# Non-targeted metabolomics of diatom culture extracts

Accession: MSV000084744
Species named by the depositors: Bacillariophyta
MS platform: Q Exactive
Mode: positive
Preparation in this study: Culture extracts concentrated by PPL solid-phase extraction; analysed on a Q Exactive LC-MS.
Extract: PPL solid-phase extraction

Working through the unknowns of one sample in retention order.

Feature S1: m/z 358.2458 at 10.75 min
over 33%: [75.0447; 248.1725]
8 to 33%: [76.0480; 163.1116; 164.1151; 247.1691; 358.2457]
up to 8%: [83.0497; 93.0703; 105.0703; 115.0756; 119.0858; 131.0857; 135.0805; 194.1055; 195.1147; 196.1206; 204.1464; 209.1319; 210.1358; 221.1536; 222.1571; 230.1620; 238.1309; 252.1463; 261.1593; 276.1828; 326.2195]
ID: Composition C23H33O3+; not identified further. The selected precursor is its M+1 isotope peak. (p = 0.94)

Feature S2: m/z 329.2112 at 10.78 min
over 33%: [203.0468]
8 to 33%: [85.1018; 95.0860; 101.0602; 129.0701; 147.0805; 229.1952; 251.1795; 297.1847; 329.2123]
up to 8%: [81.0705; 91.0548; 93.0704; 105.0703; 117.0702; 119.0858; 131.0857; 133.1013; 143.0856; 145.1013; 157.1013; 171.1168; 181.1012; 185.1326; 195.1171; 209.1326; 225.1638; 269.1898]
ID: Composition C21H29O3+; not identified further.

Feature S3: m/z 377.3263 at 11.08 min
over 33%: [89.0603; 133.0861; 195.1228 [C8H19O5+]]
8 to 33%: [85.1018 [C6H13+]; 123.0807; 151.0965 [C6H15O4+]]
up to 8%: [87.0447; 95.0860; 97.1017; 107.0707 [C4H11O3+]; 107.0859; 109.1015; 121.1016; 123.1169; 163.1116; 177.1124; 181.1225 [C11H17O2+]]
ID: Tentatively 2-[2-[2-(2-tridecoxyethoxy)ethoxy]ethoxy]ethanol, CCCCCCCCCCCCCOCCOCCOCCOCCO or a related isomer (C21H44O5, [M+H]+). Class: Organooxygen compounds. (p = 0.61).
Chance of each structure for C21H44O5 [M+H]+: 2-[2-[2-(2-tridecoxyethoxy)ethoxy]ethoxy]ethanol, CCCCCCCCCCCCCOCCOCCOCCOCCO: 61% | something else: 39%

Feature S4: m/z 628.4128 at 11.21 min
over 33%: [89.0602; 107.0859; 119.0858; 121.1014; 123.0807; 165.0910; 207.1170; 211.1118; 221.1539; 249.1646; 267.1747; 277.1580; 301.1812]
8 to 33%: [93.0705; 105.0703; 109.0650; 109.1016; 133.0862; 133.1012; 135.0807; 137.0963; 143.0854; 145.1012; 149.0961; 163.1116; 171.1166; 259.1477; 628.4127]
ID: Low-mass fragments fit 171.1166 C13H15+, 163.1116 C11H15O+, 143.0854 C11H11+, 137.0963 C9H13O+, 119.0858 C9H11+, 109.1016 C8H13+, 109.0650 C7H9O+, 107.0859 C8H11+, 105.0703 C8H9+, 89.0602 C4H9O2+.

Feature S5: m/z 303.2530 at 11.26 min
over 33%: [103.0394 [C4H7O3+]; 117.0550 [C5H9O3+]; 153.0910 [C9H13O2+]]
8 to 33%: [81.0705 [C6H9+]; 93.0704 [C7H9+]; 95.0497 [C6H7O+]; 95.0861 [C7H11+]; 107.0859 [C8H11+]; 111.0808 [C7H11O+]; 119.0859 [C9H11+]; 121.1015; 123.1171 [C9H15+]; 131.0857 [C10H11+]; 133.1013; 135.0653; 135.0807; 145.1013; 149.0961; 159.1169 [C12H15+]; 171.1167; 173.1325; 183.1171; 189.1275; 201.1276; 245.1537; 285.1850]
up to 8%: [123.0806; 257.1901]
ID: Best ion formula, uncertain: C17H35O4+. (p = 0.83)

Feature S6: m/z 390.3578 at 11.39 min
over 33%: [89.0603; 151.0966 [C6H15O4+]]
8 to 33%: [75.0447 [C3H7O2+]; 85.1018 [C6H13+]; 133.0861; 347.3157 [C20H43O4+ (C2H5N lost)]]
up to 8%: [81.0708; 83.0865 [C6H11+]; 95.0498; 95.0861; 97.1019 [C7H13+]; 107.0711 [C4H11O3+]; 107.0860; 109.0657 [C7H9O+]; 109.1019; 115.0763; 119.0862; 123.0810; 125.0597; 130.0865; 135.0808; 149.0962; 285.2796; 332.2102; 358.2274; 375.1927]
ID: Best ion formula, uncertain: C22H48NO4+. (p = 0.85)

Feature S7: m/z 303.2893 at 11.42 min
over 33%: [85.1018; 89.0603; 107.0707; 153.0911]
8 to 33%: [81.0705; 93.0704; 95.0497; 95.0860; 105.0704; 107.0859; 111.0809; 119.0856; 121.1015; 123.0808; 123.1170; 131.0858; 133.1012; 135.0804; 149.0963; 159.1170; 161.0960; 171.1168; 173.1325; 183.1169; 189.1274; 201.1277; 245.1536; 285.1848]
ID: Best ion formula, uncertain: C18H39O3+. The call may need more than this one scan.

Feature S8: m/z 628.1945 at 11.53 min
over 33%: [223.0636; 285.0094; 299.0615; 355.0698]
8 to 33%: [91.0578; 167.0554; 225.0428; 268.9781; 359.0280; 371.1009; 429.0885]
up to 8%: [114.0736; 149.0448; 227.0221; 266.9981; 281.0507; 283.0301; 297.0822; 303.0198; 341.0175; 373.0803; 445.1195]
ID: Reads as siloxane background ion. (p = 0.95)

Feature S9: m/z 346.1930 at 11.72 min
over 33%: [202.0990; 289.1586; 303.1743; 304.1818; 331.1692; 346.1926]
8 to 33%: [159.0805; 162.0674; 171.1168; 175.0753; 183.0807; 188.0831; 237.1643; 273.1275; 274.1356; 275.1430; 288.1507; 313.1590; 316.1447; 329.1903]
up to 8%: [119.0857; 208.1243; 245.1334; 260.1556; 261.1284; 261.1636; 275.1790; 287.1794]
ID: Mass differences fit C2H2O to 304.1818. Low-mass fragments fit 171.1168 C13H15+, 119.0857 C9H11+. Candidate ion formulas, none certain: C19H25FN3O2+ (score 0.20, explains 97%).

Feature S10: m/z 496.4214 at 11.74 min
over 33%: [85.1018 [C6H13+]; 87.0446 [C4H7O2+]; 89.0603; 103.0758 [C5H11O2+]; 147.1016 [C7H15O3+]]
8 to 33%: [81.0704 [C6H9+]; 83.0861 [C6H11+]; 86.0606; 95.0861 [C7H11+]; 97.1017 [C7H13+]; 109.1016 [C8H13+]; 111.1173 [C8H15+]; 117.0915 [C6H13O2+]; 123.0807; 131.0704 [C6H11O3+]; 133.0860; 165.1127 [C7H17O4+]; 177.1127; 285.2783; 329.3052; 432.3692 [C24H50NO5+ (C2H8O2 lost)]; 496.4214 [precursor]]
up to 8%: [95.0496 [C6H7O+]; 109.0650 [C7H9O+]; 119.0860 [C9H11+]; 121.1012; 145.0867; 149.0962]
ID: Best ion formula, uncertain: C26H58NO7+. The call may need more than this one scan. (p = 0.75)

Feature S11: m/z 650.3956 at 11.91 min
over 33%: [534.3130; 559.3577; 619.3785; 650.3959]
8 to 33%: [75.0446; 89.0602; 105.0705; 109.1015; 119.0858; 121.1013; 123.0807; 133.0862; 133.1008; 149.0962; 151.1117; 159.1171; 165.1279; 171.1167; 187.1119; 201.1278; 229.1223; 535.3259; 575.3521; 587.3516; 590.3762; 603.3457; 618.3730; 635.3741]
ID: Mass differences fit C2H4O2 to 590.3762. Low-mass fragments fit 171.1167 C13H15+, 165.1279 C11H17O+, 159.1171 C12H15+, 151.1117 C10H15O+, 119.0858 C9H11+, 109.1015 C8H13+, 105.0705 C8H9+, 89.0602 C4H9O2+. Candidate ion formulas, none certain: C28H60NO15+ (score 0.27, explains 90%).

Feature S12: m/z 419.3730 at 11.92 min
over 33%: [89.0603; 133.0861]
8 to 33%: [85.1018 [C6H13+]; 195.1228 [C8H19O5+]]
up to 8%: [75.0447; 81.0706; 83.0861 [C6H11+]; 87.0447; 93.0704; 95.0498; 95.0860 [C7H11+]; 97.1017 [C7H13+]; 105.0703; 107.0707 [C4H11O3+]; 107.0863; 109.0652; 109.1015 [C8H13+]; 111.1172; 119.0858; 123.0809; 123.1172; 137.0962; 151.0965 [C6H15O4+]; 177.1123; 419.3759 [precursor]]
ID: [M+H]+ of C24H50O5; probably 2-[2-[2-(2-hexadecoxyethoxy)ethoxy]ethoxy]ethanol, CCCCCCCCCCCCCCCCOCCOCCOCCOCCO or a near isomer. Class: Organooxygen compounds. (p = 0.74).
Chance of each structure for C24H50O5 [M+H]+: 2-[2-[2-(2-hexadecoxyethoxy)ethoxy]ethoxy]ethanol, CCCCCCCCCCCCCCCCOCCOCCOCCOCCO: 74% | something else: 26%

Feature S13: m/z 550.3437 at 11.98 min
over 33%: [95.0497 [C6H7O+]; 119.0857 [C9H11+]; 133.1013; 135.0804; 154.0990; 157.1016 [C12H13+]; 171.1171 [C13H15+]; 173.1326 [C13H17+]; 195.1169 [C15H15+]; 209.1325 [C16H17+]; 303.2111; 550.3439 [precursor]]
8 to 33%: [107.0859 [C8H11+]; 123.0808; 131.0857 [C10H11+]; 139.0756 [C8H11O2+]; 145.1013; 147.0807 [C10H11O+]; 149.0958; 153.0905 [C9H13O2+]; 159.1174 [C12H15+]; 173.0962 [C12H13O+]; 181.1014 [C14H13+]; 183.1167 [C14H15+]; 197.0956 [C14H13O+]; 211.1120 [C15H15O+]; 289.1943 [C22H25+]; 397.2539]
ID: Best ion formula, uncertain: C23H52NO13+. The call may need more than this one scan. (p = 0.73)

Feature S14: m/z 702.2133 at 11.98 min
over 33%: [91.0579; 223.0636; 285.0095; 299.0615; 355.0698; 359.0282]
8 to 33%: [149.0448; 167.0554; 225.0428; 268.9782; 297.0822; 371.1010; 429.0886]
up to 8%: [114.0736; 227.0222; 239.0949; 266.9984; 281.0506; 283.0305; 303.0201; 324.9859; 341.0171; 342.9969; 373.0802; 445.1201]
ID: Reads as siloxane background ion. (p = 0.95)

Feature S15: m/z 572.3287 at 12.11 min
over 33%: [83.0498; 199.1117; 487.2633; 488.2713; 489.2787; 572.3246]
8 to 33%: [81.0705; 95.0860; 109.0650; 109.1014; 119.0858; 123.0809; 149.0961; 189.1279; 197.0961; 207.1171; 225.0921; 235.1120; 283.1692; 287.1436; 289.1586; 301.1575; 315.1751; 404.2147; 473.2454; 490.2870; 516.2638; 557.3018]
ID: Low-mass fragments fit 119.0858 C9H11+, 109.1014 C8H13+, 109.0650 C7H9O+, 95.0860 C7H11+.

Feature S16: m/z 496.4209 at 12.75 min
over 33%: [89.0603; 133.0861]
8 to 33%: [85.1019 [C6H13+]; 97.1017 [C7H13+]; 177.1124; 283.1752 [C12H27O7+]; 479.3964]
up to 8%: [81.0704; 83.0861 [C6H11+]; 87.0447 [C4H7O2+]; 95.0862 [C7H11+]; 97.0652 [C6H9O+]; 99.0447; 99.1170; 111.1173 [C8H15+]; 113.0597; 117.0911; 123.0812; 195.1234; 239.1502; 241.2531; 285.2783; 329.3062; 391.3433]
ID: Tentatively 3,6,9,12,15,18-Hexaoxadotriacontan-1-ol, CCCCCCCCCCCCCCOCCOCCOCCOCCOCCOCCO or a related isomer (C26H54O7, [M+NH4]+). Class: Organooxygen compounds. (p = 0.52).
Chance of each structure for C26H54O7 [M+NH4]+: 3,6,9,12,15,18-Hexaoxadotriacontan-1-ol, CCCCCCCCCCCCCCOCCOCCOCCOCCOCCOCCO: 35% | something else: 65%

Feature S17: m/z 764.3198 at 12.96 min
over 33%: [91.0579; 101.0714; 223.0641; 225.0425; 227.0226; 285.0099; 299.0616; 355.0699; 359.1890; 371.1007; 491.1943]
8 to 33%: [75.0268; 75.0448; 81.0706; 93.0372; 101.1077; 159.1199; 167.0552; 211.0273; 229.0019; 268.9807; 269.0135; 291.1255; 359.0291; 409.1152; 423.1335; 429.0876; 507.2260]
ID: Low-mass fragments fit 101.1077 C5H13N2+, 101.0714 C4H9N2O+.

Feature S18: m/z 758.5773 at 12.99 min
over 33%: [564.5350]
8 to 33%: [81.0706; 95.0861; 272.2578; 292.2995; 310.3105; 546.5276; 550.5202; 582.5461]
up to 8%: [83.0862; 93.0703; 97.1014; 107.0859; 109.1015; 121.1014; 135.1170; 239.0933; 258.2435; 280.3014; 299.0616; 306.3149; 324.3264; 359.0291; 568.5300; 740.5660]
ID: Mass differences fit C6H8O6 to 582.5461. Low-mass fragments fit 109.1015 C8H13+, 95.0861 C7H11+.

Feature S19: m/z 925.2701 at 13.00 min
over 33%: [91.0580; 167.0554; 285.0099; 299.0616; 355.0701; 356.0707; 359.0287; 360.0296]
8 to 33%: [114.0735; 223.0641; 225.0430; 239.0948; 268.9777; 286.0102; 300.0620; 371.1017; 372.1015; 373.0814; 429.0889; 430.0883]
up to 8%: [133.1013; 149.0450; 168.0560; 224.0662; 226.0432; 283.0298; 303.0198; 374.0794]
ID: Reads as siloxane background ion. (p = 0.95)
